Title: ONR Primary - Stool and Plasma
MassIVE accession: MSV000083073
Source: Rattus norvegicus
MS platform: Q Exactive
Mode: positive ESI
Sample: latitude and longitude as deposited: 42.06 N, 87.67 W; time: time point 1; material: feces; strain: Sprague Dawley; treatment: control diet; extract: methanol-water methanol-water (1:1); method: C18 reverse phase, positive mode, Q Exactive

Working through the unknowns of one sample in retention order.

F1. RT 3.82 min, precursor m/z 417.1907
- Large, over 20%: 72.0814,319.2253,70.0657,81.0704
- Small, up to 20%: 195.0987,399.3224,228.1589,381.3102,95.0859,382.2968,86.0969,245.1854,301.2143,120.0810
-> Low-mass fragments fit 95.0859 C7H11+, 86.0969 C5H12N+, 81.0704 C6H9+, 72.0814 C4H10N+, 70.0657 C4H8N+.

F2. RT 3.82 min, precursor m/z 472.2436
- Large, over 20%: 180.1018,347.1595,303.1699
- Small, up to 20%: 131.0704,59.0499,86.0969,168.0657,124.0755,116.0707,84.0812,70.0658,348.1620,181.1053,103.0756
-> Tentative composition C25H34N3O6+. Another ion of the same compound would help confirm this. Estimated probability 0.74.

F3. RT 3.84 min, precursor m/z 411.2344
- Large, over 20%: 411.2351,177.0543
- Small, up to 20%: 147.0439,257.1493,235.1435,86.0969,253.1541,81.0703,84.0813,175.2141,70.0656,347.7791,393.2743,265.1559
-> Low-mass fragments fit 86.0969 C5H12N+, 84.0813 C5H10N+, 81.0703 C6H9+, 70.0656 C4H8N+.

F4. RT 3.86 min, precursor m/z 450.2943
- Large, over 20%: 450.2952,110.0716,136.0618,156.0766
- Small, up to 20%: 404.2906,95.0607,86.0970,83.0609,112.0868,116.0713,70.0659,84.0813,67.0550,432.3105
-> Precursor loses CH2O2 to 404.2906. Tentative composition C24H40N3O5+. Class: Carboxylic acids and derivatives. This scan alone may not settle the call. Estimated probability 0.89.

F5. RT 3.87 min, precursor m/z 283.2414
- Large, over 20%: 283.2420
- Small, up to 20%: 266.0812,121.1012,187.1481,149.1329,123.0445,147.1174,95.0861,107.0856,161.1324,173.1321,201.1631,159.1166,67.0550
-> Tentative composition C21H31+. Estimated probability 0.52.
Possible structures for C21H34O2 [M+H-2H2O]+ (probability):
  3alpha-hydroxy-5alpha-pregnan-20-one, CC(=O)C1CCC2C3CCC4CC(O)CCC4(C)C3CCC12C: 0.23
  C=CC1CCC2C3C(O)CC4CC(O)CCC4(C)C3CCC12C: 0.10
  C=CC1CCC2C3CCC4CC(O)CCC4(C)C3CC(O)C12C: 0.06
  not listed: 0.61

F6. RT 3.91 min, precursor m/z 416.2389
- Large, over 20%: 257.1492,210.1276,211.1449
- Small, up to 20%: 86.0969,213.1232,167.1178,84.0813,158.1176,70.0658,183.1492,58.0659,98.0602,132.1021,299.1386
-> Low-mass fragments fit 167.1178 C9H15N2O+, 158.1176 C8H16NO2+, 86.0969 C5H12N+, 84.0813 C5H10N+, 70.0658 C4H8N+. Candidate ion formulas, none certain: C19H34N3O7+ (89% of fragment height). The first would be C19H33N3O7 as [M+H]+.

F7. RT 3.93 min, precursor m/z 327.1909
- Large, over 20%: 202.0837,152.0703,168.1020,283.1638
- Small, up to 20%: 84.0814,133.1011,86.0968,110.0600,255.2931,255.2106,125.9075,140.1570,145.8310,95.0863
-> Low-mass fragments fit 133.1011 C10H13+, 110.0600 C6H8NO+, 95.0863 C7H11+, 86.0968 C5H12N+, 84.0814 C5H10N+. Candidate ion formulas, none certain: C16H27N2O5+ (67% of fragment height). The first would be C16H26N2O5 as [M+H]+.

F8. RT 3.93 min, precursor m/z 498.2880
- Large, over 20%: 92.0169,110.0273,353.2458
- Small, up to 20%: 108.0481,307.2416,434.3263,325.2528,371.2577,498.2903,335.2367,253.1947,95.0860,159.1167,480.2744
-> Tentative composition C26H44NO6S+. Class: Steroids and steroid derivatives. Estimated probability 0.88.

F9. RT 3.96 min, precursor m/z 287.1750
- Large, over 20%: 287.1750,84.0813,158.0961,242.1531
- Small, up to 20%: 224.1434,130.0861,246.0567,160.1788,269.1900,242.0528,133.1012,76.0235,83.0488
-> Precursor loses CH3NO to 242.1531. Tentative composition C17H23N2O2+. Estimated probability 0.53.

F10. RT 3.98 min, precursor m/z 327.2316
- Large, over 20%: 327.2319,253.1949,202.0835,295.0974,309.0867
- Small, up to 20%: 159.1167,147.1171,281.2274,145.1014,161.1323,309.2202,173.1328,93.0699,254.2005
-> Precursor loses CH2O2 to 281.2274. Low-mass fragments fit 173.1328 C13H17+, 161.1323 C12H17+, 159.1167 C12H15+, 147.1171 C11H15+, 145.1014 C11H13+.

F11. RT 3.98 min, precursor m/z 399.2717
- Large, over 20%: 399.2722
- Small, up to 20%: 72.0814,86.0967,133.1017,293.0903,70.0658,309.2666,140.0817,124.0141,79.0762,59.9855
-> Low-mass fragments fit 140.0817 C6H10N3O+, 133.1017 C10H13+, 86.0967 C5H12N+, 72.0814 C4H10N+, 70.0658 C4H8N+.

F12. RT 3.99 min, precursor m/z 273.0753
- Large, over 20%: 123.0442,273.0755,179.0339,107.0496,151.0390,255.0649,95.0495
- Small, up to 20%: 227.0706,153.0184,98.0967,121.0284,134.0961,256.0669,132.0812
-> Precursor loses H2O to 255.0649, CH2O2 to 227.0706. Tentatively BIDD:ER0071, O=C1c2c(O)cc(O)cc2OCC1c1ccc(O)cc1 (C15H12O5, [M+H]+). Class: Isoflavonoids. Estimated probability 0.52.
Possible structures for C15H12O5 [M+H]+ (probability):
  BIDD:ER0071, O=C1c2c(O)cc(O)cc2OCC1c1ccc(O)cc1: 0.52
  6-Hydroxydihydrodaidzein, O=C1c2cc(O)c(O)cc2OCC1c1ccc(O)cc1: 0.18
  8-Hydroxydihydrodaidzein, O=C1c2ccc(O)c(O)c2OCC1c1ccc(O)cc1: 0.05
  7,8-dihydroxy-3-(4-hydroxyphenyl)-3,4-dihydrochromen-2-one, O=C1Oc2c(ccc(O)c2O)CC1c1ccc(O)cc1: 0.04
  not listed: 0.21

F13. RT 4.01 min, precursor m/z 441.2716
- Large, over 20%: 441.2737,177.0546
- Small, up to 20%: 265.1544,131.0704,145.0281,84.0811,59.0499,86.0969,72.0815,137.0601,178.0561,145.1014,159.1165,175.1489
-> Tentative composition C24H38N2NaO4+. This scan alone may not settle the call. Estimated probability 0.73.
Possible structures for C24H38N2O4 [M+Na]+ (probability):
  CCCCCCCCCC(=O)NCCCCNC(=O)C=Cc1ccc(O)c(OC)c1 (in silico): 0.12
  not listed: 0.88

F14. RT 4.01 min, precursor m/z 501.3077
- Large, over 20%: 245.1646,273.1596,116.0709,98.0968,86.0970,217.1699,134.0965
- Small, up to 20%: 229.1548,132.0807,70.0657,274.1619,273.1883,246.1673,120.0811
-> Low-mass fragments fit 134.0965 C9H12N+, 132.0807 C9H10N+, 116.0709 C5H10NO2+, 98.0968 C6H12N+, 86.0970 C5H12N+.

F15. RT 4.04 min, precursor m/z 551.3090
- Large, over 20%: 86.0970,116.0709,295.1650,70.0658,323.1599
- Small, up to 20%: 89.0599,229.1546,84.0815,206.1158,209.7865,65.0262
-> Low-mass fragments fit 116.0709 C5H10NO2+, 89.0599 C4H9O2+, 86.0970 C5H12N+, 70.0658 C4H8N+.
